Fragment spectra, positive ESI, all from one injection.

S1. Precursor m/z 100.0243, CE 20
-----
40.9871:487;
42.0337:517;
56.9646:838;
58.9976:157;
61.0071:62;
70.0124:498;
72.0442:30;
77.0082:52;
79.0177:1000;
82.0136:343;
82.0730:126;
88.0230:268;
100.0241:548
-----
Mass differences fit H2O to 82.0136, CH2O to 70.0124. Elutes at 0.9 min.

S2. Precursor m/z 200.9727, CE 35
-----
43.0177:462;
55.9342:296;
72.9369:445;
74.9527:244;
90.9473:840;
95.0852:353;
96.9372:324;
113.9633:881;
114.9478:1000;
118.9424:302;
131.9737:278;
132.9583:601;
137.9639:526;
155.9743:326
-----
Likely inorganic or metal-containing ion. Confidence 0.80. Elutes at 0.9 min.

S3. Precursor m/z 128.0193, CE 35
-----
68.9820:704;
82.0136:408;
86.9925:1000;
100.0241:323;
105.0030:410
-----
Reads as magnesium adduct ion (MgC3H6NO3+). Confidence 0.82. Elutes at 1.0 min.

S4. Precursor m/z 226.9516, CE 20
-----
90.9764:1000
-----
Reads as salt cluster ion (C3H3O6Na4+). Confidence 0.97. Elutes at 1.0 min.

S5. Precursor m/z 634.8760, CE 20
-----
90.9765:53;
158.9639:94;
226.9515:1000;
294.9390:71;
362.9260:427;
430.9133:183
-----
Likely inorganic or metal-containing ion. Confidence 0.80. Elutes at 1.0 min.

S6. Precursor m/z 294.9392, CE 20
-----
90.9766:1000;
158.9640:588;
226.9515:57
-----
Likely inorganic or metal-containing ion. Confidence 0.80. Elutes at 1.0 min.

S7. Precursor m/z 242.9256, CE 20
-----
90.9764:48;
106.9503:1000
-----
Reads as salt cluster ion (C3H3O6Na3K+). Confidence 0.97. Elutes at 1.0 min.

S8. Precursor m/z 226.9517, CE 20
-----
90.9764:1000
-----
Reads as salt cluster ion (C3H3O6Na4+). Confidence 0.97. Elutes at 1.0 min.

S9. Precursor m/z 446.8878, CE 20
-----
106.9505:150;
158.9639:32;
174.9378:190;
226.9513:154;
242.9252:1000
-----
Likely inorganic or metal-containing ion. Confidence 0.80. Elutes at 1.0 min.

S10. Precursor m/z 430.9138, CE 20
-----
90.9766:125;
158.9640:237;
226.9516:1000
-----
Likely inorganic or metal-containing ion. Confidence 0.80. Elutes at 1.1 min.

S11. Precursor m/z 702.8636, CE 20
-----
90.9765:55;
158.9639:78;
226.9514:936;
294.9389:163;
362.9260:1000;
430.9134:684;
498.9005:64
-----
Reads as salt cluster ion (C10H10O20Na11+). Confidence 0.89. Elutes at 1.1 min.

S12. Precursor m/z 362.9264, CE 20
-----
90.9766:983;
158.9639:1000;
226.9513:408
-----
Reads as salt cluster ion (C5H5O10Na6+). Confidence 0.94. Elutes at 1.1 min.

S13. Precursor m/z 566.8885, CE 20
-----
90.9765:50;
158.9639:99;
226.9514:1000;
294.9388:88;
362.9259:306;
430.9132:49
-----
Likely inorganic or metal-containing ion. Confidence 0.80. Elutes at 1.1 min.

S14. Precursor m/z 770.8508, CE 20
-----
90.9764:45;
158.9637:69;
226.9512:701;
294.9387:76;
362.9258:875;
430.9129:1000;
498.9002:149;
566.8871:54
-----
Reads as salt cluster ion (C11H7O18F6Na10+). Confidence 0.90. Elutes at 1.1 min.

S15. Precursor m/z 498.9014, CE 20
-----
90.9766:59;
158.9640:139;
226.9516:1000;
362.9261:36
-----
Likely inorganic or metal-containing ion. Confidence 0.80. Elutes at 1.1 min.

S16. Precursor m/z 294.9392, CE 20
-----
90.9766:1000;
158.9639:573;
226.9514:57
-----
Likely inorganic or metal-containing ion. Confidence 0.80. Elutes at 1.1 min.

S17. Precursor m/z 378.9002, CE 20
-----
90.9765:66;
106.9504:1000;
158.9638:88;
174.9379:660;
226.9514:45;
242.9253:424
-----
Likely inorganic or metal-containing ion. Confidence 0.80. Elutes at 1.1 min.

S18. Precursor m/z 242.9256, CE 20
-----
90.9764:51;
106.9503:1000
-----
Reads as salt cluster ion (C3H3O6Na3K+). Confidence 0.97. Elutes at 1.1 min.

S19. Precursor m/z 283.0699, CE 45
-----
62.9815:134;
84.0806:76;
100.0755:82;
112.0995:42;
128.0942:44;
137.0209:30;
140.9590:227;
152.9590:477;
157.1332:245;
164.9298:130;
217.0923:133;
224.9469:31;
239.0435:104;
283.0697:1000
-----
Low-mass fragments fit 100.0755 C5H10NO+, 84.0806 C5H10N+. Possible markers: 84.0806 (lysine or pipecolate immonium). Elutes at 1.1 min.

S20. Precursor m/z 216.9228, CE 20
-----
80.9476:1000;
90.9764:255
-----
Reads as salt cluster ion (C2H2O4ClNa4+). Confidence 0.97. Elutes at 1.1 min.

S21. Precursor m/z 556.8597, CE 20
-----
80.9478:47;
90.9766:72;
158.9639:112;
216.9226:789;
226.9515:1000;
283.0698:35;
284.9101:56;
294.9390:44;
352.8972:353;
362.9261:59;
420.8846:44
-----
Likely inorganic or metal-containing ion. Confidence 0.80. Elutes at 1.1 min.

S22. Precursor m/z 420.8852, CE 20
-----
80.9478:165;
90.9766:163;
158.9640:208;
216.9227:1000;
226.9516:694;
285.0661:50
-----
Likely inorganic or metal-containing ion. Confidence 0.80. Elutes at 1.1 min.

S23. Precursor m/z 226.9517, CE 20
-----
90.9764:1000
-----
Reads as salt cluster ion (C3H3O6Na4+). Confidence 0.97. Elutes at 1.1 min.

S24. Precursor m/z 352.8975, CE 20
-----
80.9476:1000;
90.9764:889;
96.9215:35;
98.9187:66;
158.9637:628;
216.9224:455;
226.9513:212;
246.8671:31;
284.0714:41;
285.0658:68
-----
Likely inorganic or metal-containing ion. Confidence 0.80. Elutes at 1.1 min.

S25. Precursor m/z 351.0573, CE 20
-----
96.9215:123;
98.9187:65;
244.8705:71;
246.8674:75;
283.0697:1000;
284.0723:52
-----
Likely inorganic or metal-containing ion. Confidence 0.80. Elutes at 1.1 min.

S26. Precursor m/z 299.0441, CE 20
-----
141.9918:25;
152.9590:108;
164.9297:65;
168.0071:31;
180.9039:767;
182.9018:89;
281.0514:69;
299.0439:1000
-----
Composition C8H17KN2NaO4S+; not identified further. This ion alone may not settle the call. Elutes at 1.1 min.

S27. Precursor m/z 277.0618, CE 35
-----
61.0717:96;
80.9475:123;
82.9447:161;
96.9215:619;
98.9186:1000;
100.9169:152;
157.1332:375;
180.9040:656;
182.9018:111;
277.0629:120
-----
Composition C8H18KN2O4S+; not identified further. This ion alone may not settle the call. Some main peaks are unassigned, so the spectrum may be mixed. Elutes at 1.2 min.

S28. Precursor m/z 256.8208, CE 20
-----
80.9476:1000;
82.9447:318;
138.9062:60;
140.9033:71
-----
Likely inorganic or metal-containing ion. Confidence 0.80. Elutes at 1.2 min.

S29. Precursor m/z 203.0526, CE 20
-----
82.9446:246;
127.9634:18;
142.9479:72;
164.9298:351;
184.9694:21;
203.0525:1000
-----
Likely inorganic or metal-containing ion. Confidence 0.80. Elutes at 1.2 min.

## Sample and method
Organism or sample type: Homo sapiens
Acquired on: Thermo Orbitrap Fusion Lumos Tribrid
Study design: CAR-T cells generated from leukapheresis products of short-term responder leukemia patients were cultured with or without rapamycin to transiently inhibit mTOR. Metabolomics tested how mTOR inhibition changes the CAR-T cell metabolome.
Run details: treatment: untreated control; health: leukemia, short-term responder to CD19 CAR T therapy; method: reversed-phase positive mode; material: CAR-T cells; outcome: Short term responders
Data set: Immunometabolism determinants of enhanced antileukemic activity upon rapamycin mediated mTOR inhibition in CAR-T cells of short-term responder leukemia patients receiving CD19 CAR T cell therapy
